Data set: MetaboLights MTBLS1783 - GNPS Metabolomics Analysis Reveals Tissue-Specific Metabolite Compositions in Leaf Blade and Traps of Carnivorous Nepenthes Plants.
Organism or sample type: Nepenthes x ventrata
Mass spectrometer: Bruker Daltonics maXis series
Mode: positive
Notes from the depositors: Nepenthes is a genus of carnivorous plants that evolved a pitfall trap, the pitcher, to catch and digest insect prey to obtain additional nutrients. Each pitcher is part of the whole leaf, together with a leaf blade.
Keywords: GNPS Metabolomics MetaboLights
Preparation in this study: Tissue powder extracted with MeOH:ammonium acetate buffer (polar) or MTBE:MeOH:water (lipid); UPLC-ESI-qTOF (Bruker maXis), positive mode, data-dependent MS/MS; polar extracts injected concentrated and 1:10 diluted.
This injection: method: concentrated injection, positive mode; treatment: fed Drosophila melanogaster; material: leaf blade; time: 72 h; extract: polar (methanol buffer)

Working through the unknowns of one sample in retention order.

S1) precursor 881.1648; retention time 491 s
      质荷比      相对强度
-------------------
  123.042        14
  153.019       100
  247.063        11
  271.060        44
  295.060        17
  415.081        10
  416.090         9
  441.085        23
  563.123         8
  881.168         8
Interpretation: Tentative composition C34H41O25S+. This scan alone may not settle the call. Confidence 0.79.
Peak formulas, by exact mass: 881.168: C34H41O25S+ (precursor) | 563.123: C22H27O17+ | 415.081: C24H15O7+ | 295.060: C17H11O5+ | 271.060: C15H11O5+ | 247.063: C10H15O5S+ | 153.019: C7H5O4+

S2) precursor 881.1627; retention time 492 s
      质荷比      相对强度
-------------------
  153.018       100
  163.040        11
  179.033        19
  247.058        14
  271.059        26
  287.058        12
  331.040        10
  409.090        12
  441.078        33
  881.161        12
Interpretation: Tentative composition C34H41O25S+. This scan alone may not settle the call. Confidence 0.80.
Peak formulas, by exact mass: 881.161: C34H41O25S+ (precursor) | 441.078: C26H17O5S+ | 331.040: C20H11O3S+ | 287.058: C12H15O6S+ | 271.059: C15H11O5+ | 247.058: C17H11S+ | 179.033: C9H7O4+ | 153.018: C7H5O4+

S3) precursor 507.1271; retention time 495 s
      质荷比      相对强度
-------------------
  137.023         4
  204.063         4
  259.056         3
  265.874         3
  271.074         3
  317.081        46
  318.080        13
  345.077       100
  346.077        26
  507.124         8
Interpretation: Neutral losses: C6H10O5 to 345.077.

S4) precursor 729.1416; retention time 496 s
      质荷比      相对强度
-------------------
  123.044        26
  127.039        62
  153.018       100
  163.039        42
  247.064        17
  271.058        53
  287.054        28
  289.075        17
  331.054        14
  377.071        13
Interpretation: Tentative composition C37H29O16+. Confidence 0.84.
Peak formulas, by exact mass: 377.071: C14H17O12+ | 287.054: C15H11O6+ | 163.039: C9H7O3+ | 153.018: C7H5O4+ | 127.039: C6H7O3+ | 123.044: C7H7O2+

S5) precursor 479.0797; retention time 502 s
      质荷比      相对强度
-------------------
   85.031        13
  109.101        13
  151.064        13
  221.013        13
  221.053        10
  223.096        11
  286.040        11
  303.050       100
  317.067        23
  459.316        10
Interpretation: Likely Quercetin-3-O-glucuronide, O=C(O)C1OC(Oc2c(-c3ccc(O)c(O)c3)oc3cc(O)cc(O)c3c2=O)C(O)C(O)C1O or a close isomer (C21H18O13, [M+H]+).

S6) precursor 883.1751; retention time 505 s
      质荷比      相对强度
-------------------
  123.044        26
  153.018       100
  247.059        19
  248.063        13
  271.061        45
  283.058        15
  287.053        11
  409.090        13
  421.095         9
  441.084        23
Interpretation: Fragments with one fitting formula: 123.044 C7H7O2+.

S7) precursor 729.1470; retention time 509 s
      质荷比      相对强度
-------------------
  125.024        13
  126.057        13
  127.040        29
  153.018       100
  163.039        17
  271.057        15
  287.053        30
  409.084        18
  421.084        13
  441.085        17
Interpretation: Tentative composition C34H33O16S+. This scan alone may not settle the call. Confidence 0.73.
Peak formulas, by exact mass: 287.053: C19H11OS+ | 271.057: C19H11S+ | 163.039: C9H7O3+ | 153.018: C7H5O4+ | 125.024: C6H5O3+

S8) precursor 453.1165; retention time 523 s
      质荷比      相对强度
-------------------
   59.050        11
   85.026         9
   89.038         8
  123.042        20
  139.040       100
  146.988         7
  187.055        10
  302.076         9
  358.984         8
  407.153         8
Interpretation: Tentative composition C24H21O9+. This scan alone may not settle the call.

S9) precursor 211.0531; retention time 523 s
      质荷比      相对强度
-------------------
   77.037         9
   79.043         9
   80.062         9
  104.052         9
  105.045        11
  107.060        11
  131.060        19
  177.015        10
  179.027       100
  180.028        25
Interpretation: Tentative composition C9H11N2O2S+. Confidence 0.59.
Peak formulas, by exact mass: 179.027: C8H7N2OS+ (CH4O lost) | 131.060: C8H7N2+ (CH4O2S lost) | 107.060: C6H7N2+ (C3H4O2S lost) | 105.045: C6H5N2+ (C3H6O2S lost)

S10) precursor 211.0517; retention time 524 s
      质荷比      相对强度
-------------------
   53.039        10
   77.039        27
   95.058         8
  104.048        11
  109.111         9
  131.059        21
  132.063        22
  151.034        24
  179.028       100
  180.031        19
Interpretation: Likely formula C9H10N2O2S ([M+H]+, ion C9H11N2O2S+). This scan alone may not settle the call. Confidence 0.80.
Peak formulas, by exact mass: 179.028: C8H7N2OS+ (CH4O lost) | 131.059: C8H7N2+ (CH4O2S lost) | 104.048: C7H6N+ (C2H5NO2S lost) | 77.039: C6H5+ (C3H6N2O2S lost) | 53.039: C4H5+ (C5H6N2O2S lost)

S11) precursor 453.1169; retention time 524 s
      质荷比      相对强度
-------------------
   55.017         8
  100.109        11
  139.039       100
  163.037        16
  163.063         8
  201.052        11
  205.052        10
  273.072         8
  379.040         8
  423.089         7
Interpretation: Tentative composition C24H21O9+. This scan alone may not settle the call. Confidence 0.87.
Possible structures for C24H20O9 [M+H]+ (probability): Epigallocatechin 3-O-p-coumarate, O=C(C=Cc1ccc(O)cc1)OC1Cc2c(O)cc(O)cc2OC1c1cc(O)c(O)c(O)c1 (0.07) | CC(=O)Oc1ccccc1C(=O)OC1Cc2c(O)cc(O)cc2OC1c1ccc(O)c(O)c1 (0.05) | something else (0.88)
Peak formulas, by exact mass: 139.039: C7H7O3+ | 55.017: C3H3O+

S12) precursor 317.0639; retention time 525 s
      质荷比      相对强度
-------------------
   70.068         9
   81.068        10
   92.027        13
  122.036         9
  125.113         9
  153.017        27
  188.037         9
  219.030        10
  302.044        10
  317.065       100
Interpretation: Composition C16H13O7+; not identified further.

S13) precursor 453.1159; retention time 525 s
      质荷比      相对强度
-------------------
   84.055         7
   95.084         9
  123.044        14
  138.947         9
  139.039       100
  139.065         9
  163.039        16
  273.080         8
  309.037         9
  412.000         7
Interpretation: Tentative composition C24H21O9+. This scan alone may not settle the call. Confidence 0.78.
Possible structures for C24H20O9 [M+H]+ (probability): CC(=O)Oc1ccccc1C(=O)OC1Cc2c(O)cc(O)cc2OC1c1ccc(O)c(O)c1 (0.17) | Epigallocatechin 3-O-p-coumarate, O=C(C=Cc1ccc(O)cc1)OC1Cc2c(O)cc(O)cc2OC1c1cc(O)c(O)c(O)c1 (0.10) | O=C(C=Cc1ccccc1O)OC1Cc2c(O)cc(O)cc2OC1c1cc(O)c(O)c(O)c1 (0.03) | Cc1c(O)cc(C=CC(=O)O)c2cc(C3Oc4cc(O)cc(O)c4CC3O)cc(=O)c(O)c12 (0.03) | something else (0.67)
Peak formulas, by exact mass: 163.039: C9H7O3+ | 139.039: C7H7O3+ | 123.044: C7H7O2+

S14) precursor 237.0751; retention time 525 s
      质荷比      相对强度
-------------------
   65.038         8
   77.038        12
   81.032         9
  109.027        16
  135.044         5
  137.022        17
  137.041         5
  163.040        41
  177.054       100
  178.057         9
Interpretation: Tentative composition C12H13O5+. This scan alone may not settle the call. Confidence 0.84.
Peak formulas, by exact mass: 177.054: C10H9O3+ (C2H4O2 lost) | 163.040: C9H7O3+ (C3H6O2 lost) | 137.022: C7H5O3+ (C5H8O2 lost) | 135.044: C8H7O2+ (C4H6O3 lost) | 109.027: C6H5O2+ (C6H8O3 lost) | 77.038: C6H5+ (C6H8O5 lost) | 65.038: C5H5+ (C7H8O5 lost)

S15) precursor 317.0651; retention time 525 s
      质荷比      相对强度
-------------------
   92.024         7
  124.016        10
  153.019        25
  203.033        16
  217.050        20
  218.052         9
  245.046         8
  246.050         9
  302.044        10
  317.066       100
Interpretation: Composition C16H13O7+; not identified further.

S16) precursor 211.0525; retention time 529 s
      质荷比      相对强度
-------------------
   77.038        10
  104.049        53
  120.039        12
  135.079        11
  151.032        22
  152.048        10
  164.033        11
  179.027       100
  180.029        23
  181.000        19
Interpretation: Likely formula C9H10N2O2S ([M+H]+, ion C9H11N2O2S+). Confidence 0.84.
Peak formulas, by exact mass: 179.027: C8H7N2OS+ (CH4O lost) | 151.032: C7H7N2S+ (C2H4O2 lost) | 104.049: C7H6N+ (C2H5NO2S lost) | 77.038: C6H5+ (C3H6N2O2S lost)

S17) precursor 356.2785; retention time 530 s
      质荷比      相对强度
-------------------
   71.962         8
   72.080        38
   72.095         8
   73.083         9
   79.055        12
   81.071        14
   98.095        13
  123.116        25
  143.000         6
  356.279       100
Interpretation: [M+H]+ of C20H37NO4; a weak lead is CN1C(C)(C)CC(OC(=O)CCCCCCCCC(=O)O)CC1(C)C or something close to it. Class: Fatty Acyls. Confidence 0.51.
Possible structures for C20H37NO4 [M+H]+ (probability): COC(=O)CCCCCCCC(=O)OC1CC(C)(C)N(C)C(C)(C)C1 (0.30) | CN1C(C)(C)CC(OC(=O)CCCCCCCCC(=O)O)CC1(C)C (0.27) | CC1C(OC(=O)CCCCCCCC(=O)O)CC(C)(C)N(C)C1(C)C (0.04) | something else (0.39)
Peak formulas, by exact mass: 356.279: C20H38NO4+ (precursor) | 123.116: C9H15+ | 98.095: C6H12N+ | 79.055: C6H7+ | 72.080: C4H10N+

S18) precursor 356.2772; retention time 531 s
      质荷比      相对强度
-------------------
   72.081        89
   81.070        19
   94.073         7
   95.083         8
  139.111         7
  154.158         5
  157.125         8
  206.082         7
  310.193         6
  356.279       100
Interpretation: [M+H]+ of C20H37NO4; a weak lead is COC(=O)CCCCCCCC(=O)OC1CC(C)(C)N(C)C(C)(C)C1 or something close to it. Confidence 0.50.
Possible structures for C20H37NO4 [M+H]+ (probability): COC(=O)CCCCCCCC(=O)OC1CC(C)(C)N(C)C(C)(C)C1 (0.35) | CN1C(C)(C)CC(OC(=O)CCCCCCCCC(=O)O)CC1(C)C (0.29) | something else (0.36)
Peak formulas, by exact mass: 356.279: C20H38NO4+ (precursor) | 139.111: C9H15O+ | 81.070: C6H9+ | 72.081: C4H10N+

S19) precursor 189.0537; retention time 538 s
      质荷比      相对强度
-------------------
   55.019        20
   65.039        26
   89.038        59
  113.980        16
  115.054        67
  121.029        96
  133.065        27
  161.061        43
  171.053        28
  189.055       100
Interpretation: Composition C11H9O3+; not identified further. This scan alone may not settle the call.

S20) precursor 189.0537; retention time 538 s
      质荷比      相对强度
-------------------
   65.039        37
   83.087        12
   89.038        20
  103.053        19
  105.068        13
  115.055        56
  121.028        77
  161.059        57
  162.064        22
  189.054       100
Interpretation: [M+H]+ of C11H8O3; a weak lead is Plumbagin, CC1=CC(=O)c2c(O)cccc2C1=O or something close to it. Confidence 0.52.
Possible structures for C11H8O3 [M+H]+ (probability): Plumbagin, CC1=CC(=O)c2c(O)cccc2C1=O (0.32) | Isoplumbagin, CC1=CC(=O)c2cccc(O)c2C1=O (0.07) | something else (0.61)
Peak formulas, by exact mass: 189.054: C11H9O3+ (precursor) | 161.059: C10H9O2+ (CO lost) | 121.028: C7H5O2+ (C4H4O lost) | 115.055: C9H7+ (C2H2O3 lost) | 103.053: C8H7+ (C3H2O3 lost) | 89.038: C7H5+ (C4H4O3 lost) | 65.039: C5H5+ (C6H4O3 lost)

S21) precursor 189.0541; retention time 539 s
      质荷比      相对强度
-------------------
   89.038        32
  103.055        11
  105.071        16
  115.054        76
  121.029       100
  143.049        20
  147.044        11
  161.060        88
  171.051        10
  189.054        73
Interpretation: Likely Plumbagin, CC1=CC(=O)c2c(O)cccc2C1=O or a close isomer (C11H8O3, [M+H]+). Class: Naphthalenes. Confidence 0.75.
Possible structures for C11H8O3 [M+H]+ (probability): Plumbagin, CC1=CC(=O)c2c(O)cccc2C1=O (0.29) | Isoplumbagin, CC1=CC(=O)c2cccc(O)c2C1=O (0.07) | something else (0.64)
Peak formulas, by exact mass: 189.054: C11H9O3+ (precursor) | 161.060: C10H9O2+ (CO lost) | 147.044: C9H7O2+ (C2H2O lost) | 143.049: C10H7O+ (CH2O2 lost) | 121.029: C7H5O2+ (C4H4O lost) | 115.054: C9H7+ (C2H2O3 lost) | 103.055: C8H7+ (C3H2O3 lost) | 89.038: C7H5+ (C4H4O3 lost)

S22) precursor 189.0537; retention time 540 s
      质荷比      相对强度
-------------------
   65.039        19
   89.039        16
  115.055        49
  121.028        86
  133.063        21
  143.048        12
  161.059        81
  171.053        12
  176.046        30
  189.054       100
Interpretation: [M+H]+ of C11H8O3; a weak lead is Plumbagin, CC1=CC(=O)c2c(O)cccc2C1=O or something close to it. Confidence 0.53.
Possible structures for C11H8O3 [M+H]+ (probability): Plumbagin, CC1=CC(=O)c2c(O)cccc2C1=O (0.32) | Isoplumbagin, CC1=CC(=O)c2cccc(O)c2C1=O (0.07) | something else (0.61)
Peak formulas, by exact mass: 189.054: C11H9O3+ (precursor) | 176.046: C10H8O3+• | 161.059: C10H9O2+ (CO lost) | 143.048: C10H7O+ (CH2O2 lost) | 121.028: C7H5O2+ (C4H4O lost) | 115.055: C9H7+ (C2H2O3 lost) | 89.039: C7H5+ (C4H4O3 lost) | 65.039: C5H5+ (C6H4O3 lost)

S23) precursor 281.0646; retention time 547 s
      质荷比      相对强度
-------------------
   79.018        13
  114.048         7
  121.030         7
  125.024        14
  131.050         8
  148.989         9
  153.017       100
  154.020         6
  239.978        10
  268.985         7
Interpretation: Tentative composition C13H13O7+. Class: Benzene and substituted derivatives. Confidence 0.61.
Peak formulas, by exact mass: 153.017: C7H5O4+ (C6H8O3 lost) | 131.050: C9H7O+ (C4H6O6 lost) | 125.024: C6H5O3+ (C7H8O4 lost) | 79.018: C5H3O+

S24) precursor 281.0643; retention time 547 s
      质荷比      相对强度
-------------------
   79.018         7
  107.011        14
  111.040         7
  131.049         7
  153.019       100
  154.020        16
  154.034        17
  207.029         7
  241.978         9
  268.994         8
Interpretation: Composition C13H13O7+; not identified further. This scan alone may not settle the call.

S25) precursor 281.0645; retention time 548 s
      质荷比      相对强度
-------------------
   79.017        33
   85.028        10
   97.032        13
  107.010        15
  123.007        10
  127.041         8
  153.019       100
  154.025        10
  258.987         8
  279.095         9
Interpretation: Tentative composition C13H13O7+.

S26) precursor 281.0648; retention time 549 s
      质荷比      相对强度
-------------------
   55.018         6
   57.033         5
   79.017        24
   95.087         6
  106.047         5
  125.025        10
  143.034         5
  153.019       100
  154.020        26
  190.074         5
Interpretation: Tentative composition C13H13O7+.

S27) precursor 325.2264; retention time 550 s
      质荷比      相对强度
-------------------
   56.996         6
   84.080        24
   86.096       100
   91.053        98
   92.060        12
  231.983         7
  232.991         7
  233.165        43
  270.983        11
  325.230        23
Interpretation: Composition C21H29N2O+; not identified further. This scan alone may not settle the call. Confidence 0.98.
Peak formulas, by exact mass: 325.230: C21H29N2O+ (precursor) | 91.053: C7H7+ | 86.096: C5H12N+ | 84.080: C5H10N+

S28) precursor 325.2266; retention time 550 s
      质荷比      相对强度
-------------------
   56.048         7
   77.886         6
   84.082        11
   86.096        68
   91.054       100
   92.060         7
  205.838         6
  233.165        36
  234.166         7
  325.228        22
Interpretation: Composition C21H29N2O+; not identified further. This scan alone may not settle the call. Confidence 0.98.
Peak formulas, by exact mass: 325.228: C21H29N2O+ (precursor) | 91.054: C7H7+ | 86.096: C5H12N+

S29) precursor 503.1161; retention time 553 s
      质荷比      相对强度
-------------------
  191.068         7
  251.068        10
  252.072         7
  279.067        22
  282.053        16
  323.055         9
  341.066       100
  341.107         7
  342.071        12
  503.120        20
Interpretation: Tentative composition C24H23O12+. This scan alone may not settle the call. Confidence 0.74.
Possible structures for C24H22O12 [M+H]+ (probability): O=C(O)C1=CC2=C(OC3OC(CO)C(O)C(O)C3O)C(c3ccc(O)cc3)Oc3cc(O)cc(c32)O1 (0.10) | Cc1cc2c(OC3OC(CO)C(O)C(O)C3O)c(-c3cc(O)c(O)c(O)c3)oc3cc(=O)cc(o1)c32 (0.09) | something else (0.81)
Peak formulas, by exact mass: 503.120: C24H23O12+ (precursor) | 341.066: C18H13O7+ (C6H10O5 lost) | 323.055: C18H11O6+ (C6H12O6 lost)

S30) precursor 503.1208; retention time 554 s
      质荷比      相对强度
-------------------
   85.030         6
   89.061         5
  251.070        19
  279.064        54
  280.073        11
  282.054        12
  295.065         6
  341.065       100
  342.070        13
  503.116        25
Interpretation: Tentative formulas, best first: C22H23N4O8S+ (85% of fragment height).

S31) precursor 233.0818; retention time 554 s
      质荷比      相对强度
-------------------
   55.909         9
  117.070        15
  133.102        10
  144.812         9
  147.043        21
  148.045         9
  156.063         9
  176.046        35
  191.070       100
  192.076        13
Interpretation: Fragments with one fitting formula: 117.070 C9H9+.

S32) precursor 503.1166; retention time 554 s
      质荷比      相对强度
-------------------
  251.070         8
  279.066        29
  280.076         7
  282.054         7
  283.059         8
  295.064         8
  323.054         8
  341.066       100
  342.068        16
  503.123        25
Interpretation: Tentative composition C24H23O12+. This scan alone may not settle the call. Confidence 0.74.
Possible structures for C24H22O12 [M+H]+ (probability): O=C(O)C1=CC2=C(OC3OC(CO)C(O)C(O)C3O)C(c3ccc(O)cc3)Oc3cc(O)cc(c32)O1 (0.10) | Cc1cc2c(OC3OC(CO)C(O)C(O)C3O)c(-c3cc(O)c(O)c(O)c3)oc3cc(=O)cc(o1)c32 (0.09) | something else (0.81)
Peak formulas, by exact mass: 341.066: C18H13O7+ (C6H10O5 lost) | 323.054: C18H11O6+ (C6H12O6 lost) | 295.064: C10H15O10+ | 283.059: C16H11O5+ | 251.070: C16H11O3+

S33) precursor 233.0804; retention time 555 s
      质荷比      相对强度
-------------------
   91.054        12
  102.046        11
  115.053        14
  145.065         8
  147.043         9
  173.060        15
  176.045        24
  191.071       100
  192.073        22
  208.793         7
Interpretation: Likely formula C13H12O4 ([M+H]+, ion C13H13O4+). This scan alone may not settle the call. Confidence 0.89.
Peak formulas, by exact mass: 191.071: C11H11O3+ (C2H2O lost) | 147.043: C9H7O2+ (C4H6O2 lost) | 145.065: C10H9O+ (C3H4O3 lost) | 102.046: C8H6+• | 91.054: C7H7+ (C6H6O4 lost)

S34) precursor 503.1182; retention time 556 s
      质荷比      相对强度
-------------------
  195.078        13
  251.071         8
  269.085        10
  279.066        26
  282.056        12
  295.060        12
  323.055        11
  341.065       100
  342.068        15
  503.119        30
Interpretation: Tentative composition C24H23O12+. This scan alone may not settle the call. Confidence 0.73.
Possible structures for C24H22O12 [M+H]+ (probability): O=C(O)C1=CC2=C(OC3OC(CO)C(O)C(O)C3O)C(c3ccc(O)cc3)Oc3cc(O)cc(c32)O1 (0.10) | Cc1cc2c(OC3OC(CO)C(O)C(O)C3O)c(-c3cc(O)c(O)c(O)c3)oc3cc(=O)cc(o1)c32 (0.09) | something else (0.81)
Peak formulas, by exact mass: 503.119: C24H23O12+ (precursor) | 341.065: C18H13O7+ (C6H10O5 lost) | 323.055: C18H11O6+ (C6H12O6 lost) | 295.060: C17H11O5+ | 279.066: C17H11O4+
